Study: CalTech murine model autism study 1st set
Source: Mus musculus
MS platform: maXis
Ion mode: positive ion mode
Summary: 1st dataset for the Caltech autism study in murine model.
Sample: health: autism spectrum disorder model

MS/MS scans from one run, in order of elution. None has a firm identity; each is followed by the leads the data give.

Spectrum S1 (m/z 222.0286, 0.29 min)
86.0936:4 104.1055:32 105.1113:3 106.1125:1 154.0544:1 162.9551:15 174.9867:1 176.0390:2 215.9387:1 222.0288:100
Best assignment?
Ion formula C5H14KNO4P+; adduct and structure open. This ion alone may not settle the call.

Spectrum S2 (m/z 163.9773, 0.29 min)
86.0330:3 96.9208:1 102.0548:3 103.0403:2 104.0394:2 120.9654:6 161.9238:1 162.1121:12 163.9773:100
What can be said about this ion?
Not annotated.

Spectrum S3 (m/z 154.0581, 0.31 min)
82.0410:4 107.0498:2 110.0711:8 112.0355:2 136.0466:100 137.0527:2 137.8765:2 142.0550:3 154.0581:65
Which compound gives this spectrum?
Tentative composition C4H9N3NaO2+. This scan alone may not settle the call.

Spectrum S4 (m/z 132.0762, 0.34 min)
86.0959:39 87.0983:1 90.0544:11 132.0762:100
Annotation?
Ion formula C4H10N3O2+; adduct and structure open.

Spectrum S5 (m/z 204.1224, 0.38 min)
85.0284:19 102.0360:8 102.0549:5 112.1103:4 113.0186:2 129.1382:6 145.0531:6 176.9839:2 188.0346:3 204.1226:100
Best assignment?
Ion formula C9H18NO4+; adduct and structure open. This scan alone may not settle the call.

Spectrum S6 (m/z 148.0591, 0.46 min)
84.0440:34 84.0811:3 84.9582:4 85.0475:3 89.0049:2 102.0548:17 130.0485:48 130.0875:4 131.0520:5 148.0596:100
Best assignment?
Precursor loses H2O to 130.0485, CH2O2 to 102.0548, CH2O2 + H2O to 84.0440. By mass alone: 102.0548 C4H8NO2+, 84.0440 C4H6NO+.

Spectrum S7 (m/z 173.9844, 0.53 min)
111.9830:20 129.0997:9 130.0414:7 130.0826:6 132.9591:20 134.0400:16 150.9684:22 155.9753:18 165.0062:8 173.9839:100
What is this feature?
Tentative composition C5H4NO4S+. This scan alone may not settle the call.

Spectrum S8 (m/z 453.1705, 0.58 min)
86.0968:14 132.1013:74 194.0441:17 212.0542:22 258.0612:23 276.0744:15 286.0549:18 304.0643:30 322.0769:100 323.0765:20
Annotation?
By mass alone: 132.1013 C6H14NO2+, 86.0968 C5H12N+.

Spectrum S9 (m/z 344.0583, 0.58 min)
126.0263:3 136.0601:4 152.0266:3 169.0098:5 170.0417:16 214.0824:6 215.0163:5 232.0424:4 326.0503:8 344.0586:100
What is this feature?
Tentative composition C11H15NNaO10+.

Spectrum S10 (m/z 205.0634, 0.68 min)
85.0100:5[C4H5S+] 102.0370:23[C4H8NS+] 102.0541:14[C4H8NO2+] 103.0419:2 116.0164:2[C4H6NOS+ loss of C3H7NO2] 176.9823:2 177.0057:2 181.0293:2 188.0350:8 205.0641:100[C7H13N2O3S+ (precursor)]
Annotation?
C7H13N2O3S+; most likely C7H12N2O3S as [M+H]+. No structure assigned.
Structure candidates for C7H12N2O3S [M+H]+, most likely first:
  2-[(2-methyl-1,3-thiazolidine-4-carbonyl)amino]acetic acid, CC1NC(C(=O)NCC(=O)O)CS1, p=0.30
  something else, p=0.70

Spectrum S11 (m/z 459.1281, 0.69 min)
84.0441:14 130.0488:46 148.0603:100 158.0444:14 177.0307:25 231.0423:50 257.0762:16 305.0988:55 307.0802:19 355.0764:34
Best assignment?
Likely metal adduct ion.

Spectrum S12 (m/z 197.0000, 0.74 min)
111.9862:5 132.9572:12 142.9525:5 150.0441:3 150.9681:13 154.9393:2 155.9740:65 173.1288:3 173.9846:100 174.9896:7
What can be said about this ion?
Likely inorganic or metal-containing ion.

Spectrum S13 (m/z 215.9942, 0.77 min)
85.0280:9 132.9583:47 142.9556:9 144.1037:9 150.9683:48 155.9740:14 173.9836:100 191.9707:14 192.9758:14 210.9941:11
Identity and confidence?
Likely inorganic or metal-containing ion.

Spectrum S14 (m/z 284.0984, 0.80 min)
84.0893:6 86.0976:5 115.0731:5 125.0941:4 133.0504:8[C6H5N4+] 135.0170:5 135.0363:5 152.0562:100[C5H6N5O+] 153.0570:14 284.0973:11[C10H14N5O5+ (precursor)]
Best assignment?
C10H14N5O5+; most likely C10H13N5O5 as [M+H]+. No structure assigned. This scan alone may not settle the call.
Structure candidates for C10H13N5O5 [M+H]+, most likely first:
  Guanosine, Nc1nc2c(ncn2C2OC(CO)C(O)C2O)c(=O)[nH]1, p=0.11
  Crotonoside, Nc1nc(O)nc2c1ncn2C1OC(CO)C(O)C1O, p=0.05
  something else, p=0.84

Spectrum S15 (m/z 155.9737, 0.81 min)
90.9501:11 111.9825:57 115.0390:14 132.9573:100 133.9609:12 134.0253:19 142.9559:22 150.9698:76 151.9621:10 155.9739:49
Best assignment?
Likely inorganic or metal-containing ion.

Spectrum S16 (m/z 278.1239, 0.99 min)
83.0845:4[C6H11+] 121.0367:13 146.0322:5 149.0229:12[C8H5O3+] 163.0621:100[C9H9NO2+•] 164.0590:16 195.0167:5 205.0919:5 237.0249:4 278.1250:23[C12H16N5O3+ (precursor)]
Identity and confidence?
[M+H]+ of C12H15N5O3; best candidate, uncertain: Queuine, Nc1nc2[nH]cc(CNC3C=CC(O)C3O)c2c(=O)[nH]1.
Structure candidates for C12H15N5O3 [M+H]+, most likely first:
  Queuine, Nc1nc2[nH]cc(CNC3C=CC(O)C3O)c2c(=O)[nH]1, p=0.56
  something else, p=0.44

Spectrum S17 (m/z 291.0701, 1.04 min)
131.0553:10 132.9136:9 148.9927:9 159.0272:100[C5H4N4NaO+] 174.9678:8 207.0146:10 247.2333:11 259.0181:10 263.9912:9 291.0695:66[C10H12N4NaO5+ (precursor)]
Which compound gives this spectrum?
[M+Na]+ of C10H12N4O5; best candidate, uncertain: Inosine, O=c1nc[nH]c2c1ncn2C1OC(CO)C(O)C1O. This scan alone may not settle the call.
Structure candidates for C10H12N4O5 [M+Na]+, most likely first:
  Inosine, O=c1nc[nH]c2c1ncn2C1OC(CO)C(O)C1O, p=0.69
  Allopurinol riboside, OCC1OC(n2ncc3c(O)ncnc32)C(O)C1O, p=0.04
  something else, p=0.27

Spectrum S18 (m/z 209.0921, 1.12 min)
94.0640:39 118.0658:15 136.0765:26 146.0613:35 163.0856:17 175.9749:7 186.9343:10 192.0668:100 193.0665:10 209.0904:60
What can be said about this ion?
[M+H]+ of C10H12N2O3; best candidate, uncertain: Kynurenine, Nc1ccccc1C(=O)CC(N)C(=O)O.

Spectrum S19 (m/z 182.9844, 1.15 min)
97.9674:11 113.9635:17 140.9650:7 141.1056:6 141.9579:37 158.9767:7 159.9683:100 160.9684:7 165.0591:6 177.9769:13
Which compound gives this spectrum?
Likely inorganic or metal-containing ion.

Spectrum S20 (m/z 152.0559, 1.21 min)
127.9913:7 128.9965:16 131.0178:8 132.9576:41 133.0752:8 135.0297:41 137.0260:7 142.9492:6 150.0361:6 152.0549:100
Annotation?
Ion formula C5H6N5O+; adduct and structure open. This scan alone may not settle the call.

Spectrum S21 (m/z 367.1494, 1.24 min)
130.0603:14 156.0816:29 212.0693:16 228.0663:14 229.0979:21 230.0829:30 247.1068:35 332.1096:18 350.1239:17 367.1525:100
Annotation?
No annotation.

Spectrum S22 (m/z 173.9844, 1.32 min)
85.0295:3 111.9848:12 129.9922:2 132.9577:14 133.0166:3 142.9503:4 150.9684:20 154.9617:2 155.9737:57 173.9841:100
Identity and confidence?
Likely inorganic or metal-containing ion.

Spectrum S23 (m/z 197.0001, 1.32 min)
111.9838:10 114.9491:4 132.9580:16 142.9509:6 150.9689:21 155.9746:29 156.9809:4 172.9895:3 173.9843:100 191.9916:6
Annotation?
Likely inorganic or metal-containing ion.

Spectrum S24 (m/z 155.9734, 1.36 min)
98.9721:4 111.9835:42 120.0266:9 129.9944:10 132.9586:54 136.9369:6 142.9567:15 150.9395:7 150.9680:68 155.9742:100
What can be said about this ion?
Likely inorganic or metal-containing ion.

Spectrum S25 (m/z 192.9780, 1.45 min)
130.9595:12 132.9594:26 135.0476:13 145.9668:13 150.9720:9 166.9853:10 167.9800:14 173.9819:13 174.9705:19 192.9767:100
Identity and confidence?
Likely inorganic or metal-containing ion.

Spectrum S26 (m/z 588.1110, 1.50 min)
116.0387:5 119.0340:5 136.0611:100[C5H6N5+] 348.0680:29 407.6611:5 428.0347:22 429.0263:6 524.0486:9 542.0734:7 588.1107:62[C17H28N5O14P2+ (precursor)]
Which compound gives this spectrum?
Tentative composition C17H28N5O14P2+.
Structure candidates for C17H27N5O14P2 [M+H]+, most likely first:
  Nc1ncnc2c1ncn2C1OC(COP(=O)(O)CP(=O)(O)OC2OC(CO)C(O)C(O)C2O)C(O)C1O, p=0.32
  Nc1ncnc2c1ncn2C1OC(COP(=O)(O)OP(=O)(O)OC2CC(CO)C(O)C(O)C2O)C(O)C1O, p=0.11
  CCOC1OC(COP(=O)(O)OP(=O)(O)OCC2OC(n3cnc4c(N)ncnc43)C(O)C2O)C(O)C1O, p=0.11
  something else, p=0.46

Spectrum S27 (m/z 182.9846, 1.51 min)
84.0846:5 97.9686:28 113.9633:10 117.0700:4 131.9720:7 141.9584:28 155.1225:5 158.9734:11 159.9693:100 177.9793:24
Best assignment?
Likely inorganic or metal-containing ion.

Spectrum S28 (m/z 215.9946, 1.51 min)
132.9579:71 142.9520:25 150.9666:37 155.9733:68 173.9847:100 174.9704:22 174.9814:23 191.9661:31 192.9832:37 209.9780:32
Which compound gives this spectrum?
Likely inorganic or metal-containing ion.

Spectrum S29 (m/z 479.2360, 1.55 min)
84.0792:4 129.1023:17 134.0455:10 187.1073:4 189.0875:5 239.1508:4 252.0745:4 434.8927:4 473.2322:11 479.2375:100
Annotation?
By mass alone: 134.0455 C5H4N5+, 129.1023 C6H13N2O+.

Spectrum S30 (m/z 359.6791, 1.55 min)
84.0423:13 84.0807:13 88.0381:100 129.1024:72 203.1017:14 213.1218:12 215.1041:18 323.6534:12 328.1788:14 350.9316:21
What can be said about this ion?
By mass alone: 129.1024 C6H13N2O+, 84.0807 C5H10N+.
